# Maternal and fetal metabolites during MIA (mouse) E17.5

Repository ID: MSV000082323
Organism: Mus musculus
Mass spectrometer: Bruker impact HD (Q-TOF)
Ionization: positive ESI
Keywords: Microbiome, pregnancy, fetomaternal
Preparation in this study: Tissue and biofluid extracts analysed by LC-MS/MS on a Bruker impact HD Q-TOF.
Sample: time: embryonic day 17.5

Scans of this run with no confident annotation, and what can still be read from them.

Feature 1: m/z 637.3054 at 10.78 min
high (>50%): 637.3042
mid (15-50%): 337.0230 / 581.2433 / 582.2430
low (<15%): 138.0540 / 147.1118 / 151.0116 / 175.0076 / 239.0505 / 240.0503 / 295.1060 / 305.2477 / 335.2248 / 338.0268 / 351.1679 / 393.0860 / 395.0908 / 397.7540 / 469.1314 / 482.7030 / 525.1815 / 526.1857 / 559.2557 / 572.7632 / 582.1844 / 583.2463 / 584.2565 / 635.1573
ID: Precursor loses C4H8 to 581.2433. By mass alone: 147.1118 C6H15N2O2+. Formula: undetermined. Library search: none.

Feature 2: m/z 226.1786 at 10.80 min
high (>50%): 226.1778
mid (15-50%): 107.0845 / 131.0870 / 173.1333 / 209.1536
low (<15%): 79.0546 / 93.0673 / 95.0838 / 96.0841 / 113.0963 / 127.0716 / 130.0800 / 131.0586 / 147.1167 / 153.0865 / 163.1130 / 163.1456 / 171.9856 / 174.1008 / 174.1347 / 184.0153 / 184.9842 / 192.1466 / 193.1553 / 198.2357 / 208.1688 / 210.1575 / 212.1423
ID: Composition C13H24NO2+; not identified further. A better scan would help confirm this.

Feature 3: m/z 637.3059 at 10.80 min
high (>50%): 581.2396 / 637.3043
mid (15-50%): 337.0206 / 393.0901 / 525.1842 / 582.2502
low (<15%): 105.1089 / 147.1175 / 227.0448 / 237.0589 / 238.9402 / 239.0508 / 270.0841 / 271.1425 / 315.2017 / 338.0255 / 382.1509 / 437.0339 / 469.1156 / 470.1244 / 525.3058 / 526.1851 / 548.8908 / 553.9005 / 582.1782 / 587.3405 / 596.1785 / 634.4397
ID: Tentative composition C33H51O8P2+. (p = 0.58).
Structure candidates for C33H50O8P2 [M+H]+, most likely first: CC(C)(C)c1ccc(OP2(=O)OCC3(CO2)COP(=O)(Oc2ccc(C(C)(C)C)cc2C(C)(C)C)OC3)c(C(C)(C)C)c1: 0.27 | other: 0.73
Fragment ions: 227.0448 C10H12O4P+ | 271.1425 C14H24O3P+ | 337.0206 C11H15O8P2+ | 469.1156 C21H27O8P2+ loss of C12H24 | 526.1851 C25H36O8P2+• | 581.2396 C29H43O8P2+ loss of C4H8 | 582.2502 C29H44O8P2+• | 637.3043 C33H51O8P2+ (precursor)

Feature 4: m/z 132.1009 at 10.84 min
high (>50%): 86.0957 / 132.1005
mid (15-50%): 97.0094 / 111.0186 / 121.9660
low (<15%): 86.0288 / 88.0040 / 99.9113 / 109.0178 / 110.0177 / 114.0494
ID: Composition C6H14NO2+; not identified further. A better scan would help confirm this.

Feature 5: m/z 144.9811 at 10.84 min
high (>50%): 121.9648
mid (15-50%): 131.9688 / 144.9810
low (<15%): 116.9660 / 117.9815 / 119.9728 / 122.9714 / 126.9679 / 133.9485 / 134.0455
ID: Reads as inorganic or metal-containing ion. A better scan would help confirm this. (p = 0.62)

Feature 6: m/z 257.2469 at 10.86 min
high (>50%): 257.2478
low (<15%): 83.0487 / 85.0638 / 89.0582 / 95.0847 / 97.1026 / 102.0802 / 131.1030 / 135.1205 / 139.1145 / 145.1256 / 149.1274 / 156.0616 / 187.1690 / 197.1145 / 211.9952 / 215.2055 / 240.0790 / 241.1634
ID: C16H33O2+; most likely C16H32O2 as [M+H]+. No structure assigned.

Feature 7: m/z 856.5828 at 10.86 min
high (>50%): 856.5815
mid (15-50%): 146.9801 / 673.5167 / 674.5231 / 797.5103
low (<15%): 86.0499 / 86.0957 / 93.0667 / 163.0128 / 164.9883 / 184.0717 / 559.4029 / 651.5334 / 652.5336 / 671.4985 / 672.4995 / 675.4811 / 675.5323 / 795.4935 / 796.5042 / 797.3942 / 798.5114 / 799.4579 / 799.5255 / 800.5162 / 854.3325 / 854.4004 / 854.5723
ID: A weak lead: PC 40:6, C48H84NO8P, [M+Na]+. (p = 0.53).
Fragment ions: 86.0957 C5H12N+ | 146.9801 C2H5NaO4P+ | 163.0128 C3H9NaO4P+ | 652.5336 C37H76NNaO4P+ | 856.5815 C48H84NNaO8P+ (precursor)

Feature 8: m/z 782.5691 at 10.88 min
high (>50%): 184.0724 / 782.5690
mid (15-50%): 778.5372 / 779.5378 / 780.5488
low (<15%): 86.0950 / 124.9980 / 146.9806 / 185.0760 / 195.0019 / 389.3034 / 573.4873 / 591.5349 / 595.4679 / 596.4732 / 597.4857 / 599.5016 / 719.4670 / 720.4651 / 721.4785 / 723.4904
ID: Formula: undetermined. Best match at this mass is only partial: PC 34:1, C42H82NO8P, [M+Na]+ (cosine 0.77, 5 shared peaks).

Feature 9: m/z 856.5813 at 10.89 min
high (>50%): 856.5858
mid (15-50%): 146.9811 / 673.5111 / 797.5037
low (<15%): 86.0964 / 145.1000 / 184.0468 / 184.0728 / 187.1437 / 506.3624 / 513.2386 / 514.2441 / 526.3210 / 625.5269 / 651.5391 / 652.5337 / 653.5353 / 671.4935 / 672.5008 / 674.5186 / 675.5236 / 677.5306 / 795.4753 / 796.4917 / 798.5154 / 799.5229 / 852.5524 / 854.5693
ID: Precursor loses C3H9N to 797.5037. By mass alone: 145.1000 C11H13+, 86.0964 C5H12N+. Formula: undetermined. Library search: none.

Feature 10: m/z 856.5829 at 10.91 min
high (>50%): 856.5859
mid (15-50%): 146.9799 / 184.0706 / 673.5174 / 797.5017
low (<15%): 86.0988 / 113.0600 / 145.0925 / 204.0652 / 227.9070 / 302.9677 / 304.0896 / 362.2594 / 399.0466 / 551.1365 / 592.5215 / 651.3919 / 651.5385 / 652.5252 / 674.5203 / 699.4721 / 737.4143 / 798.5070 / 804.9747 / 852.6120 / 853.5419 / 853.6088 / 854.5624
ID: Tentative composition C50H83NO8P+.

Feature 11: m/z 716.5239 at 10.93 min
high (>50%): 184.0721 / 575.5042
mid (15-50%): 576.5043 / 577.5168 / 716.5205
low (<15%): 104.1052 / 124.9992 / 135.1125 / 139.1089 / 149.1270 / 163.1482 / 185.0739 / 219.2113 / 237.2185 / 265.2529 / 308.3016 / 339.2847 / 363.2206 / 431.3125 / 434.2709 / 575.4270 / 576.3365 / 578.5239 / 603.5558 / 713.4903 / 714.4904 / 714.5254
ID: Composition C39H75NO8P+; not identified further. (p = 1.00).
Fragment ions: 124.9992 C2H6O4P+ | 184.0721 C5H15NO4P+ | 237.2185 C16H29O+ | 576.5043 C37H68O4+• | 577.5168 C37H69O4+ loss of C2H6NO4P | 716.5205 C39H75NO8P+ (precursor)

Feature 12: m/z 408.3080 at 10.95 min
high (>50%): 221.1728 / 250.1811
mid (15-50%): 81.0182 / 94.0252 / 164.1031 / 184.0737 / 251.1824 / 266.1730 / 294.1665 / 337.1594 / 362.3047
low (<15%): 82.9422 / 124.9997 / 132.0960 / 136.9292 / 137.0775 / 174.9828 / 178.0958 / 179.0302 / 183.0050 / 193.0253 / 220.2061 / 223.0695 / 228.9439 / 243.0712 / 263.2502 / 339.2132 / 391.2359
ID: Tentative composition C22H43NNaO4+. This ion alone may not settle the call.

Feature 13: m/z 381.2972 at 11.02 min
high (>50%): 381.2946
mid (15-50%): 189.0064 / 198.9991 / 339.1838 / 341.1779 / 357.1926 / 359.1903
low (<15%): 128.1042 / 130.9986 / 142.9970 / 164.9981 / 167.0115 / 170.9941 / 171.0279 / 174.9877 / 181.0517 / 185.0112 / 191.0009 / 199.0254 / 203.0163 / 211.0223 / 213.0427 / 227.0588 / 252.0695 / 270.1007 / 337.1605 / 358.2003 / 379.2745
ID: Tentative composition C21H42NaO4+. This ion alone may not settle the call. Much of the strong signal is not assigned to this ion.

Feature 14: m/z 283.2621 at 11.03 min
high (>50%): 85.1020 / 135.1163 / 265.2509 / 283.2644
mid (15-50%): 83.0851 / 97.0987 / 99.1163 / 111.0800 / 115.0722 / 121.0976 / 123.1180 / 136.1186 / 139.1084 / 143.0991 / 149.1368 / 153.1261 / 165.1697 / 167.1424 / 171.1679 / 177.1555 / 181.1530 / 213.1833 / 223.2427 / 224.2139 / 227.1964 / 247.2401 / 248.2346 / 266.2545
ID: Precursor loses H2O to 265.2509, 2 H2O to 247.2401. By mass alone: 167.1424 C11H19O+, 111.0800 C7H11O+, 99.1163 C7H15+, 83.0851 C6H11+. Formula: undetermined. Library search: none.

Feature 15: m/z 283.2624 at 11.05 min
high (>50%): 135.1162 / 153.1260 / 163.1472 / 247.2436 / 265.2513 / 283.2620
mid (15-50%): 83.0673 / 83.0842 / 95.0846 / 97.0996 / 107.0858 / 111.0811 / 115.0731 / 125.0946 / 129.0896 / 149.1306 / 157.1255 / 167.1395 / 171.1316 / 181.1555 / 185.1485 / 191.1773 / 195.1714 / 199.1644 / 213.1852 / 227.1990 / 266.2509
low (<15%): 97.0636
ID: Composition C18H35O2+; not identified further.

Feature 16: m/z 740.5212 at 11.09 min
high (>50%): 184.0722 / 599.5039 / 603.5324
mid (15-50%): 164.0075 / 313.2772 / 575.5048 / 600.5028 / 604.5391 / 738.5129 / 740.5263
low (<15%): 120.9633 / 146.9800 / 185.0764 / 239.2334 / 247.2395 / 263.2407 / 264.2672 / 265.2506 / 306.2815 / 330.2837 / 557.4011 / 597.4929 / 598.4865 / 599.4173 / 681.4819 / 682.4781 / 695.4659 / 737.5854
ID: Composition C41H75NO8P+; not identified further. A better scan would help confirm this. (p = 0.96).
Fragment ions: 184.0722 C5H15NO4P+ | 247.2395 C18H31+ | 264.2672 C18H34N+ | 265.2506 C18H33O+ | 575.5048 C40H65NO+• | 603.5324 C39H71O4+ loss of C2H4NO4P | 681.4819 C39H70O7P+ loss of C2H5NO | 682.4781 C38H69NO7P+ loss of C3H6O | 740.5263 C41H75NO8P+ (precursor)

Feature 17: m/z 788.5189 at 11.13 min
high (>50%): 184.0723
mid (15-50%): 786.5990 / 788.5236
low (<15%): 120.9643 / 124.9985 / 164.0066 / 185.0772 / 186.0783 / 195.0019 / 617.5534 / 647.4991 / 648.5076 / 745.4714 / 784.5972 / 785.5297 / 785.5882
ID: Tentative composition C45H75NO8P+. (p = 0.53).
Fragment ions: 184.0723 C5H15NO4P+ | 648.5076 C39H71NO4P+ loss of C6H4O4 | 788.5236 C45H75NO8P+ (precursor)

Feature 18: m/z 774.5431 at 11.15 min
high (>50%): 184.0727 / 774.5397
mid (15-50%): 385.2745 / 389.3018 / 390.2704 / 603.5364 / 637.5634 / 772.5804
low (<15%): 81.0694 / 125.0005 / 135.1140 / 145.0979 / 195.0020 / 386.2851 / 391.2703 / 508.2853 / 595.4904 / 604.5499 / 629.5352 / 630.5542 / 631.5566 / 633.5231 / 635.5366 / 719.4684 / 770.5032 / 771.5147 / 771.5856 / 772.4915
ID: Tentative composition C45H77NO7P+. (p = 0.80).
Fragment ions: 81.0694 C6H9+ | 184.0727 C5H15NO4P+ | 385.2745 C28H35N+• | 389.3018 C25H41O3+ | 633.5231 C43H69O3+ loss of C2H8NO4P | 635.5366 C43H71O3+ loss of C2H6NO4P | 774.5397 C45H77NO7P+ (precursor)

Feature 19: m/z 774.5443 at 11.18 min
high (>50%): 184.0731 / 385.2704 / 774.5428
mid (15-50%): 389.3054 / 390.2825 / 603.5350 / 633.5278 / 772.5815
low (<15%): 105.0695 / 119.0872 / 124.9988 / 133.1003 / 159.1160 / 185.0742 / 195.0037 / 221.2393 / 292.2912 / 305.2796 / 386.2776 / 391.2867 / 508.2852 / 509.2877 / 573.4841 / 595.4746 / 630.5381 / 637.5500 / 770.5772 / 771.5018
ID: Tentative composition C45H77NO7P+. (p = 0.80).
Fragment ions: 105.0695 C8H9+ | 124.9988 C2H6O4P+ | 133.1003 C10H13+ | 159.1160 C12H15+ | 184.0731 C5H15NO4P+ | 195.0037 C5H8O6P+ | 386.2776 C21H41NO3P+ | 389.3054 C28H39N+• | 573.4841 C37H65O4+ | 637.5500 C43H73O3+ loss of C2H4NO4P | 774.5428 C45H77NO7P+ (precursor)
